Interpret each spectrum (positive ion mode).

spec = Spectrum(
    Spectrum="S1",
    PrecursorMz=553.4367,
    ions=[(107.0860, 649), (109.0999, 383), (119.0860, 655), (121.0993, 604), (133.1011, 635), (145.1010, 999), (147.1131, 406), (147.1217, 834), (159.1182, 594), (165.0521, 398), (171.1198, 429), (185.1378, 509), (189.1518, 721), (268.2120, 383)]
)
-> Best ion formula, uncertain: C40H57O+. This scan alone may not settle the call. Much of the strong signal is not assigned to this ion. Elutes at 383 s. Collision energy 20.

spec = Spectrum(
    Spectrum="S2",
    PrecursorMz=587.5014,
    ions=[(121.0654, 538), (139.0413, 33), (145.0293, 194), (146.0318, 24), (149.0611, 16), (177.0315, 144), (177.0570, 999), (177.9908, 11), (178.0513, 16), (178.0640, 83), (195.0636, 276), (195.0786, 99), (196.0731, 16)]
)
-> Best ion formula, uncertain: C38H67O4+. This scan alone may not settle the call. Much of the strong signal is not assigned to this ion. Elutes at 391 s. Collision energy 20.

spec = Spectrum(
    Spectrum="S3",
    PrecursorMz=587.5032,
    ions=[(117.0326, 33), (121.0661, 377), (127.0384, 48, "C6H7O3+"), (139.0389, 199, "C7H7O3+"), (145.0246, 82), (145.0345, 86), (153.0596, 33), (155.0352, 34), (177.0558, 999, "C10H9O3+"), (178.0570, 241), (179.0634, 36), (195.0630, 131), (195.0733, 83), (205.1054, 31)]
)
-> Best ion formula, uncertain: C38H67O4+. This scan alone may not settle the call. (p = 0.81). Elutes at 393 s. Collision energy 20.

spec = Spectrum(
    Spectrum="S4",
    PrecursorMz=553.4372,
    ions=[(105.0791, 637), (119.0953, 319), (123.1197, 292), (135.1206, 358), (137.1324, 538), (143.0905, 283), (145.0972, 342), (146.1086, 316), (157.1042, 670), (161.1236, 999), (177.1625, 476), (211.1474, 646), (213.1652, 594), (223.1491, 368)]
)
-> Best ion formula, uncertain: C40H57O+. This scan alone may not settle the call. Much of the strong signal is not assigned to this ion. Elutes at 390 s. Collision energy 20.

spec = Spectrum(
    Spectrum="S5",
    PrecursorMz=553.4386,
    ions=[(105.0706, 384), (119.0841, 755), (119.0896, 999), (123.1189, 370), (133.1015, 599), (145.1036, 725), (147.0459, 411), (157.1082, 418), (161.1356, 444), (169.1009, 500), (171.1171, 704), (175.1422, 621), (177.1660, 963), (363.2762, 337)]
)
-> Ion formula C40H57O+; adduct and structure open. This scan alone may not settle the call. Much of the strong signal is not assigned to this ion. Elutes at 385 s. Collision energy 20.

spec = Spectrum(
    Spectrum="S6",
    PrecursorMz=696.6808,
    ions=[(149.1385, 199), (161.1306, 99), (264.2665, 495), (265.2466, 159), (265.2711, 104), (282.2646, 312), (282.2813, 542, "C18H36NO+"), (300.2913, 295, "C18H38NO2+"), (318.2989, 184, "C18H40NO3+"), (678.6437, 215), (678.6750, 999, "C44H88NO3+ (loss of H2O)"), (679.6447, 106), (679.6832, 211), (696.6751, 259)]
)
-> Probably Cer 44:0;O3, C44H89NO4, as [M+H]+. (p = 0.75). Elutes at 394 s. Collision energy 20.

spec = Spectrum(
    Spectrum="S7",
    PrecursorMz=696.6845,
    ions=[(264.2684, 237, "C18H34N+"), (265.2491, 166), (282.2663, 189), (282.2839, 137), (283.2836, 126), (300.2909, 411, "C18H38NO2+"), (318.2961, 115), (642.2744, 141), (660.6775, 120), (661.6590, 103), (678.6765, 999, "C44H88NO3+ (loss of H2O)"), (679.6790, 325), (680.6695, 126), (696.6923, 411, "precursor")]
)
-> Best ion formula, uncertain: C44H90NO4+. This scan alone may not settle the call. (p = 0.75). Elutes at 395 s. Collision energy 20.

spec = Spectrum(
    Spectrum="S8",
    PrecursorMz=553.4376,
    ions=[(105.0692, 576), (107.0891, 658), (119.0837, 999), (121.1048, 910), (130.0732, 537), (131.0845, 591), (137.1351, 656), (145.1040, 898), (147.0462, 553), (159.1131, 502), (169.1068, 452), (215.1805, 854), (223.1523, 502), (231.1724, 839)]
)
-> Best ion formula, uncertain: C40H57O+. This scan alone may not settle the call. Much of the strong signal is not assigned to this ion. Elutes at 383 s. Collision energy 20.

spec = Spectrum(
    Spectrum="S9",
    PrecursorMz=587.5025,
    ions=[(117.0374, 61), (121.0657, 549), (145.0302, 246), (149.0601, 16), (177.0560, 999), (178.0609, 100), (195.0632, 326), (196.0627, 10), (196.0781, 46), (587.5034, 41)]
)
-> Best ion formula, uncertain: C38H67O4+. This scan alone may not settle the call. Elutes at 389 s. Collision energy 20.

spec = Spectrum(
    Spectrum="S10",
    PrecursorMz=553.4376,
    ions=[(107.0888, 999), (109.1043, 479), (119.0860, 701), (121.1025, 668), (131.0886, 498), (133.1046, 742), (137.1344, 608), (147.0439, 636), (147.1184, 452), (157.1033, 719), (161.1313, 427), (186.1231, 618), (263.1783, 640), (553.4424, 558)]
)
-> Best ion formula, uncertain: C40H57O+. This scan alone may not settle the call. Much of the strong signal is not assigned to this ion. Elutes at 387 s. Collision energy 20.

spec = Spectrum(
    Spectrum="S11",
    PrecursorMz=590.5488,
    ions=[(121.0415, 11), (121.0646, 999, "C8H9O+"), (122.0687, 47), (139.0408, 24), (145.0301, 20), (146.0285, 18), (155.0364, 14), (177.0602, 18), (178.0617, 10)]
)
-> [M+NH4]+ of C38H68O3; a weak lead is 2(4-hydroxyphenyl)ethyl triacontanoate, CCCCCCCCCCCCCCCCCCCCCCCCCCCCCC(=O)OCCc1ccc(O)cc1 or something close to it. (p = 0.60). Elutes at 391 s. Collision energy 20.
Structure candidates for C38H68O3 [M+NH4]+, most likely first: 2(4-hydroxyphenyl)ethyl triacontanoate, CCCCCCCCCCCCCCCCCCCCCCCCCCCCCC(=O)OCCc1ccc(O)cc1: 60%; none of these: 40%

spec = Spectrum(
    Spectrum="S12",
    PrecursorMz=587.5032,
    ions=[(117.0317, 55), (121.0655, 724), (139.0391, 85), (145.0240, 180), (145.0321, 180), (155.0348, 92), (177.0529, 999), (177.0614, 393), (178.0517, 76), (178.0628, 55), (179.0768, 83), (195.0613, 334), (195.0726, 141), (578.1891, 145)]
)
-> Best ion formula, uncertain: C38H67O4+. Elutes at 392 s. Collision energy 20.

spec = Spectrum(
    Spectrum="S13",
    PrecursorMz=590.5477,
    ions=[(121.0654, 999, "C8H9O+"), (121.1516, 13), (122.0693, 94), (177.0527, 17), (178.0613, 20), (195.0693, 13), (551.2869, 10)]
)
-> [M+NH4]+ of C38H68O3; a weak lead is 2(4-hydroxyphenyl)ethyl triacontanoate, CCCCCCCCCCCCCCCCCCCCCCCCCCCCCC(=O)OCCc1ccc(O)cc1 or something close to it. (p = 0.60). Elutes at 389 s. Collision energy 20.
Structure candidates for C38H68O3 [M+NH4]+, most likely first: 2(4-hydroxyphenyl)ethyl triacontanoate, CCCCCCCCCCCCCCCCCCCCCCCCCCCCCC(=O)OCCc1ccc(O)cc1: 60%; none of these: 40%

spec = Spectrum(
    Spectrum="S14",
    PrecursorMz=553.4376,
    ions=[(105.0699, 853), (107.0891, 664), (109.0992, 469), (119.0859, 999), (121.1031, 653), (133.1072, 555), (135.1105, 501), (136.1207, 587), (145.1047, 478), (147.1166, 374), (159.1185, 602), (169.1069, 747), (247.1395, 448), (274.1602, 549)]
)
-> Ion formula C40H57O+; adduct and structure open. This scan alone may not settle the call. Much of the strong signal is not assigned to this ion. Elutes at 384 s. Collision energy 20.

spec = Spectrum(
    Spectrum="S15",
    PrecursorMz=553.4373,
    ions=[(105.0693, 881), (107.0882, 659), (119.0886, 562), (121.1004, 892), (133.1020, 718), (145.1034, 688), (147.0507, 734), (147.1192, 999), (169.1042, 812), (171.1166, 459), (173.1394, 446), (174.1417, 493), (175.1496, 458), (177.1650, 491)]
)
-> Ion formula C40H57O+; adduct and structure open. This scan alone may not settle the call. Much of the strong signal is not assigned to this ion. Elutes at 386 s. Collision energy 20.

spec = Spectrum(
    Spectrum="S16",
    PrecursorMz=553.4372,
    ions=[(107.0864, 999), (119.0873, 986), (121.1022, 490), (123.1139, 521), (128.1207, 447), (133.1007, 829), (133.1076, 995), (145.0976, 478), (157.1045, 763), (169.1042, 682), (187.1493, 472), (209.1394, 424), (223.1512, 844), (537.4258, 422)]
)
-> Best ion formula, uncertain: C40H57O+. This scan alone may not settle the call. Much of the strong signal is not assigned to this ion. Elutes at 389 s. Collision energy 20.

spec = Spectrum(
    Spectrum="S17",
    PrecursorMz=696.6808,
    ions=[(125.1322, 98, "C9H17+"), (252.2731, 111), (264.2593, 638), (264.2797, 98), (282.2813, 334, "C18H36NO+"), (300.2761, 148), (300.2963, 451), (337.2704, 141), (396.4220, 135, "C26H54NO+"), (660.6437, 125), (661.6672, 137), (678.6357, 164), (678.6721, 999, "C44H88NO3+ (loss of H2O)"), (679.6796, 352)]
)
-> Likely formula C44H89NO4 ([M+H]+, ion C44H90NO4+). This scan alone may not settle the call. (p = 0.77). Elutes at 394 s. Collision energy 20.

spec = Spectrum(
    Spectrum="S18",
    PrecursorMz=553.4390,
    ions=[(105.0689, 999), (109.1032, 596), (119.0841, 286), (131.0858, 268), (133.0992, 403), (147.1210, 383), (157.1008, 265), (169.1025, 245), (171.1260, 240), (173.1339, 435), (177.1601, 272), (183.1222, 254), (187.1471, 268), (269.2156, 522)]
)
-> Best ion formula, uncertain: C40H57O+. This scan alone may not settle the call. Much of the strong signal is not assigned to this ion. Elutes at 388 s. Collision energy 20.

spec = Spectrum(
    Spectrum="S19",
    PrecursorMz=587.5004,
    ions=[(106.0671, 48), (145.0317, 298), (149.0601, 50, "C9H9O2+"), (177.0308, 54), (177.0551, 999, "C10H9O3+"), (178.0483, 67), (178.0568, 74), (195.0574, 54), (195.0680, 292), (197.0643, 28), (223.1625, 62), (568.5428, 164), (569.5464, 54), (570.5565, 45)]
)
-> Best ion formula, uncertain: C38H67O4+. This scan alone may not settle the call. (p = 0.81). Elutes at 383 s. Collision energy 20.

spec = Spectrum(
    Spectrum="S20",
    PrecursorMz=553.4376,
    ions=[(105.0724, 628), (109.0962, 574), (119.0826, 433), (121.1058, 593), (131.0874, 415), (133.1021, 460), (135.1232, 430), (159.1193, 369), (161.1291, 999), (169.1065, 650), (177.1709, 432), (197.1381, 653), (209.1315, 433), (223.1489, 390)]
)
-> Best ion formula, uncertain: C40H57O+. This scan alone may not settle the call. Much of the strong signal is not assigned to this ion. Elutes at 387 s. Collision energy 20.

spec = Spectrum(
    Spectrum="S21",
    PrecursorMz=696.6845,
    ions=[(264.2596, 148), (264.2736, 153), (282.2827, 439), (300.2926, 311), (318.2980, 153, "C18H40NO3+"), (396.4145, 121), (397.3935, 133), (397.4369, 120), (646.6169, 250), (678.6735, 999, "C44H88NO3+ (loss of H2O)"), (679.6621, 160, "C44H87O4+ (loss of NH3)"), (679.6824, 311), (680.6673, 139), (680.6851, 84)]
)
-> Best ion formula, uncertain: C44H90NO4+. This scan alone may not settle the call. (p = 0.87). Elutes at 396 s. Collision energy 20.

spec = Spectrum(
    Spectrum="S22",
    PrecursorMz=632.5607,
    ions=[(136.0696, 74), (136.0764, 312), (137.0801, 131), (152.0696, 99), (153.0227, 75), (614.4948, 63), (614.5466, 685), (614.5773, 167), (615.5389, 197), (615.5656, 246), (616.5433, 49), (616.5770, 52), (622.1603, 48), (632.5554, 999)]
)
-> Mass differences fit NH3 to 615.5389. Low-mass fragments fit 136.0764 C8H10NO+. Elutes at 387 s. Collision energy 20.

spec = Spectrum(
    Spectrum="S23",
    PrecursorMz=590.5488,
    ions=[(121.0655, 999, "C8H9O+"), (122.0615, 25), (122.0701, 52), (177.0554, 19), (178.0590, 15)]
)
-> [M+NH4]+ of C38H68O3; a weak lead is 2(4-hydroxyphenyl)ethyl triacontanoate, CCCCCCCCCCCCCCCCCCCCCCCCCCCCCC(=O)OCCc1ccc(O)cc1 or something close to it. (p = 0.60). Elutes at 388 s. Collision energy 20.
Structure candidates for C38H68O3 [M+NH4]+, most likely first: 2(4-hydroxyphenyl)ethyl triacontanoate, CCCCCCCCCCCCCCCCCCCCCCCCCCCCCC(=O)OCCc1ccc(O)cc1: 60%; none of these: 40%

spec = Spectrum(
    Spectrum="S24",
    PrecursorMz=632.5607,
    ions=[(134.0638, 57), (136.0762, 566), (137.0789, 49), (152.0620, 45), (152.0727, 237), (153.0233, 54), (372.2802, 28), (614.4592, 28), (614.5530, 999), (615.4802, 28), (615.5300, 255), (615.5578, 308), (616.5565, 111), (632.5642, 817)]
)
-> Mass differences fit H2O to 614.5530. Low-mass fragments fit 136.0762 C8H10NO+. Elutes at 387 s. Collision energy 20.

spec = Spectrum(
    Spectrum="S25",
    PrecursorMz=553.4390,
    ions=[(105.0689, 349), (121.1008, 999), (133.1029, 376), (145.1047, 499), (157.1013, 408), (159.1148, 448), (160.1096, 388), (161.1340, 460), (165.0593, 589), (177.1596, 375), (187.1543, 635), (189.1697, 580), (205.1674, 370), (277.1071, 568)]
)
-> Best ion formula, uncertain: C40H57O+. Much of the strong signal is not assigned to this ion. Elutes at 388 s. Collision energy 20.

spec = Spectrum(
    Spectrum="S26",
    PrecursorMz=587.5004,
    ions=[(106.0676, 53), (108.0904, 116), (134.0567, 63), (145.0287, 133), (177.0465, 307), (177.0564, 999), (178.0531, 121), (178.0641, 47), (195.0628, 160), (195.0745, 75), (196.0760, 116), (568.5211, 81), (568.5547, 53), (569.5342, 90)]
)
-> Ion formula C38H67O4+; adduct and structure open. This scan alone may not settle the call. Much of the strong signal is not assigned to this ion. Elutes at 382 s. Collision energy 20.

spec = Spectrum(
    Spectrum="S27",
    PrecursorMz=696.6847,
    ions=[(264.2571, 99), (264.2739, 125), (265.2630, 186), (270.2777, 102, "C17H36NO+"), (282.2795, 942, "C18H36NO+"), (300.2937, 472), (301.2974, 152), (318.2942, 136), (318.3181, 105), (678.6296, 159), (678.6790, 999, "C44H88NO3+ (loss of H2O)"), (679.6796, 696), (680.6824, 157), (696.6857, 905, "precursor")]
)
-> Likely formula C44H89NO4 ([M+H]+, ion C44H90NO4+). This scan alone may not settle the call. (p = 0.77). Elutes at 395 s. Collision energy 20.

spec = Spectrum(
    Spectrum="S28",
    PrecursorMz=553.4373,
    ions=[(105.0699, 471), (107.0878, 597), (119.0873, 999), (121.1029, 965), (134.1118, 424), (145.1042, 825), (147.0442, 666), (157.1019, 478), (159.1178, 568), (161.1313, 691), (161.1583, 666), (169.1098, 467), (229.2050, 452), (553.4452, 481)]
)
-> Ion formula C40H57O+; adduct and structure open. This scan alone may not settle the call. Much of the strong signal is not assigned to this ion. Elutes at 385 s. Collision energy 20.

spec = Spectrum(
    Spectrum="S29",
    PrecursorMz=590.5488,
    ions=[(103.0520, 13), (117.0302, 10), (121.0660, 999, "C8H9O+"), (122.0689, 95), (123.1199, 16), (139.0354, 10), (140.0475, 18), (151.0742, 11), (155.0395, 10), (177.0548, 27), (178.0499, 14), (179.0622, 11)]
)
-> [M+NH4]+ of C38H68O3; a weak lead is 2(4-hydroxyphenyl)ethyl triacontanoate, CCCCCCCCCCCCCCCCCCCCCCCCCCCCCC(=O)OCCc1ccc(O)cc1 or something close to it. (p = 0.60). Elutes at 390 s. Collision energy 20.
Structure candidates for C38H68O3 [M+NH4]+, most likely first: 2(4-hydroxyphenyl)ethyl triacontanoate, CCCCCCCCCCCCCCCCCCCCCCCCCCCCCC(=O)OCCc1ccc(O)cc1: 60%; none of these: 40%

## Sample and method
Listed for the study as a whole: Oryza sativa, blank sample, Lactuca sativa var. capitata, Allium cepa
Instrument: Waters Xevo G2 Q-Tof
Sample: tissue: leaf, stem; organism: Allium cepa; growth med: soil (promix and vermiculite)
Dataset: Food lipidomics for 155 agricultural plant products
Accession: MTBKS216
